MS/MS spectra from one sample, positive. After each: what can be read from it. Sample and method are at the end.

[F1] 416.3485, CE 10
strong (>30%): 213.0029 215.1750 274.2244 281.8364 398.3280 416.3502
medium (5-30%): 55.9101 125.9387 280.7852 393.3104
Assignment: Tentative composition C27H46NO2+. This scan alone may not settle the call. Some main peaks are unassigned, so the spectrum may be mixed. It comes off at 343 s.

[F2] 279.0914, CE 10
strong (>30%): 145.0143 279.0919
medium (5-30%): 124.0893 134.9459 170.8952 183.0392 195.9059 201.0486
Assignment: Composition C18H16OP+; not identified further. This scan alone may not settle the call. Some main peaks are unassigned, so the spectrum may be mixed. It comes off at 344 s.

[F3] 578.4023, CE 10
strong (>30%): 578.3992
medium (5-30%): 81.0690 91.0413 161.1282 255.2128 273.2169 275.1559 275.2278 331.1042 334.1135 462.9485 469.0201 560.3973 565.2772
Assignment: Tentative composition C33H56NO7+. This scan alone may not settle the call. It comes off at 344 s.

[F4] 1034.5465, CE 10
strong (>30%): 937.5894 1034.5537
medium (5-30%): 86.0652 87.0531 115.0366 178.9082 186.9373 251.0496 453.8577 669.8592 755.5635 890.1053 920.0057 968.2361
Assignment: Tentative composition C50H84NO21+. This scan alone may not settle the call. Some main peaks are unassigned, so the spectrum may be mixed. It comes off at 345 s.

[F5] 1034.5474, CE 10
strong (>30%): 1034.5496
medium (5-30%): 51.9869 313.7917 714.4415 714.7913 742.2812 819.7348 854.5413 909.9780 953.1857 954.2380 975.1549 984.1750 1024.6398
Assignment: Tentative composition C50H84NO21+. This scan alone may not settle the call. Some main peaks are unassigned, so the spectrum may be mixed. It comes off at 345 s.

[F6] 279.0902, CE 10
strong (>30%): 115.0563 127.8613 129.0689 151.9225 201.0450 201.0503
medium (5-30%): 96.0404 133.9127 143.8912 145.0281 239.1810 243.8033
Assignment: Tentatively Triphenylphosphine oxide, O=P(c1ccccc1)(c1ccccc1)c1ccccc1 (C18H15OP, [M+H]+). Some main peaks are unassigned, so the spectrum may be mixed. It comes off at 345 s.

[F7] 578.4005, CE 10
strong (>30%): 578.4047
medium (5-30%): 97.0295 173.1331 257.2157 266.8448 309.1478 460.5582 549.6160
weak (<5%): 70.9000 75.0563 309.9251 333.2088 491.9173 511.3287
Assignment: Tentative composition C33H56NO7+. This scan alone may not settle the call. It comes off at 346 s.

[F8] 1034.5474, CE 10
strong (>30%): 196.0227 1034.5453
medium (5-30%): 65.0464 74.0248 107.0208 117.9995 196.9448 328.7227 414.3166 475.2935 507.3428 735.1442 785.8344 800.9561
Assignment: [M+H]+ of C50H83NO21; a weak lead is Tomatine, CC1CCC2(NC1)OC1CC3C4CCC5CC(OC6OC(CO)C(OC7OC(CO)C(O)C(OC8OCC(O)C(O)C8O)C7OC7OC(CO)C(O)C(O)C7O)C(O)C6O)CCC5(C)C4CCC3(C)C1C2C or something close to it. Estimated probability 0.61. It comes off at 346 s.
Assigned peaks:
1034.5453: C50H84NO21+ precursor
507.3428: C33H47O4+
475.2935: C27H41NO6+•
414.3166: C30H40N+
196.0227: C8H6NO5+
Ranked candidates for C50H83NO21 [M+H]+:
0.44 Tomatine, CC1CCC2(NC1)OC1CC3C4CCC5CC(OC6OC(CO)C(OC7OC(CO)C(O)C(OC8OCC(O)C(O)C8O)C7OC7OC(CO)C(O)C(O)C7O)C(O)C6O)CCC5(C)C4CCC3(C)C1C2C
0.03 CC1CCC2(NC1)OC1CC3C4CCC5CC(C6(OC7OC(CO)C(O)C(O)C7O)OC(CO)C(O)C(OC7OC(CO)C(O)C(O)C7O)C6OC6OCC(O)C(O)C6O)CCC5(C)C4CCC3(C)C1C2C
0.53 something else

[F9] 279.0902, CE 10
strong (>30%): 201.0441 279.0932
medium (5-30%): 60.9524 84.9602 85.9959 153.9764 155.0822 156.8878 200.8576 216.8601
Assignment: Tentative composition C18H16OP+. It comes off at 346 s.

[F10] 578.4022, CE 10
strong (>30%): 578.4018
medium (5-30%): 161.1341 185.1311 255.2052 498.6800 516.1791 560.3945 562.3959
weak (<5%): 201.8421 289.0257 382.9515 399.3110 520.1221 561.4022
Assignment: Tentative composition C33H56NO7+. This scan alone may not settle the call. It comes off at 347 s.

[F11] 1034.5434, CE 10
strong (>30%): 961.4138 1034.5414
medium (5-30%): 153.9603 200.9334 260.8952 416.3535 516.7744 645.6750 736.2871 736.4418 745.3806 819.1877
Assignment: Tentative composition C50H84NO21+. It comes off at 347 s.

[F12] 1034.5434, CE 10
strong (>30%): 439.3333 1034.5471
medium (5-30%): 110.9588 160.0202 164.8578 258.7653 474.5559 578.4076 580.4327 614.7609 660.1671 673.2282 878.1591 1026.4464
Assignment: [M+H]+ of C50H83NO21; a weak lead is Tomatine, CC1CCC2(NC1)OC1CC3C4CCC5CC(OC6OC(CO)C(OC7OC(CO)C(O)C(OC8OCC(O)C(O)C8O)C7OC7OC(CO)C(O)C(O)C7O)C(O)C6O)CCC5(C)C4CCC3(C)C1C2C or something close to it. It comes off at 348 s.

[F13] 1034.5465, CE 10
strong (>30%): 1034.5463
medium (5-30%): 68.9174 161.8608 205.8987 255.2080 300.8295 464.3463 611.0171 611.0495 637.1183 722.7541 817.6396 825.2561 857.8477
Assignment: Tentative composition C50H84NO21+. It comes off at 349 s.

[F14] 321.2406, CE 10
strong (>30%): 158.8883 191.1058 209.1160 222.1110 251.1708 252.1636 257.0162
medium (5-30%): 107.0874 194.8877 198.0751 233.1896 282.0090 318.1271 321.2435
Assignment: Tentative composition C20H33O3+. This scan alone may not settle the call. Some main peaks are unassigned, so the spectrum may be mixed. It comes off at 351 s.

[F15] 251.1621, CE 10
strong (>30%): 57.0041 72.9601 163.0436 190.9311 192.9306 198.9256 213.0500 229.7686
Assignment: Tentative composition C15H23O3+. Some main peaks are unassigned, so the spectrum may be mixed. It comes off at 351 s.

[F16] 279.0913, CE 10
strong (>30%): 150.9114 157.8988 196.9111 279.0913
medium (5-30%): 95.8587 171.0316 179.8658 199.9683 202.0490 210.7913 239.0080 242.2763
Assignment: Composition C18H16OP+; not identified further. This scan alone may not settle the call. Some main peaks are unassigned, so the spectrum may be mixed. It comes off at 352 s.

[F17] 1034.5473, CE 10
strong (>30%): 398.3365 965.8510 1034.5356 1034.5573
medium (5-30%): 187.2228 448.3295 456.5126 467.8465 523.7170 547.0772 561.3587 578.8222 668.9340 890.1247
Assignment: Tentative composition C50H84NO21+. Some main peaks are unassigned, so the spectrum may be mixed. It comes off at 352 s.

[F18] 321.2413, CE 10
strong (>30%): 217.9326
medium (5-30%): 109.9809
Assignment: Tentative composition C20H33O3+. This scan alone may not settle the call. Some main peaks are unassigned, so the spectrum may be mixed. It comes off at 352 s.

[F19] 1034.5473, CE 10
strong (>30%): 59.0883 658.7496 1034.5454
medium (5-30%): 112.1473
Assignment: Tentative composition C50H84NO21+. Some main peaks are unassigned, so the spectrum may be mixed. It comes off at 353 s.

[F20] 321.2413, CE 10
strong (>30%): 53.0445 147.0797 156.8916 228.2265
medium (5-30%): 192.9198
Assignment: Tentative composition C20H33O3+. This scan alone may not settle the call. Some main peaks are unassigned, so the spectrum may be mixed. It comes off at 353 s.

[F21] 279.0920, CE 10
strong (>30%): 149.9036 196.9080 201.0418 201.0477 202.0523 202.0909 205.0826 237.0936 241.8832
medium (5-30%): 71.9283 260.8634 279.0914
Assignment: Tentatively Triphenylphosphine oxide, O=P(c1ccccc1)(c1ccccc1)c1ccccc1 (C18H15OP, [M+H]+). Some main peaks are unassigned, so the spectrum may be mixed. It comes off at 354 s.

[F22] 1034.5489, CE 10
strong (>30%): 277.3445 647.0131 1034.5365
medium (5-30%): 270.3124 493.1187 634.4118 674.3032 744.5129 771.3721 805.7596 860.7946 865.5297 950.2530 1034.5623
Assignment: Tentative composition C50H84NO21+. Some main peaks are unassigned, so the spectrum may be mixed. It comes off at 354 s.

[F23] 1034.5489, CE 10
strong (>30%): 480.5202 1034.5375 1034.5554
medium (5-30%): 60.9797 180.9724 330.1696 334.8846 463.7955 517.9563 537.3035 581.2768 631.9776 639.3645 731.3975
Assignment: Tentative composition C50H84NO21+. It comes off at 355 s.

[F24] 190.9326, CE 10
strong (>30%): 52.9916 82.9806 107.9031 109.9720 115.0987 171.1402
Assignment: Reads as inorganic or metal-containing ion. This scan alone may not settle the call. Estimated probability 0.77. It comes off at 356 s.

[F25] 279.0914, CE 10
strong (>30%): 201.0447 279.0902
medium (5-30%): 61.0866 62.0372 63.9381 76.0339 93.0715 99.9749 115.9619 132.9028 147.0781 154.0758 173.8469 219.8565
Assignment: Tentatively Triphenylphosphine oxide, O=P(c1ccccc1)(c1ccccc1)c1ccccc1 (C18H15OP, [M+H]+). Some main peaks are unassigned, so the spectrum may be mixed. It comes off at 357 s.

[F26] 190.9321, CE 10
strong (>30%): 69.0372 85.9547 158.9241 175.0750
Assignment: Reads as inorganic or metal-containing ion. This scan alone may not settle the call. Estimated probability 0.78. It comes off at 357 s.

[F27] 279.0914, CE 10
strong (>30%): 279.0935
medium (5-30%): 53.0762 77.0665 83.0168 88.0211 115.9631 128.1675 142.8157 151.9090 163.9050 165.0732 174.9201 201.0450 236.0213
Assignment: Composition C18H16OP+; not identified further. This scan alone may not settle the call. Some main peaks are unassigned, so the spectrum may be mixed. It comes off at 358 s.

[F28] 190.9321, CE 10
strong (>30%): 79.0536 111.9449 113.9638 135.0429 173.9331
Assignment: Reads as inorganic or metal-containing ion. This scan alone may not settle the call. Estimated probability 0.78. It comes off at 358 s.

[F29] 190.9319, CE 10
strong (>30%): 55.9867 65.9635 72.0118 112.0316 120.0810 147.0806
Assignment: Reads as inorganic or metal-containing ion. This scan alone may not settle the call. Estimated probability 0.74. It comes off at 359 s.

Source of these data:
MS platform: Waters SYNAPT G2-S
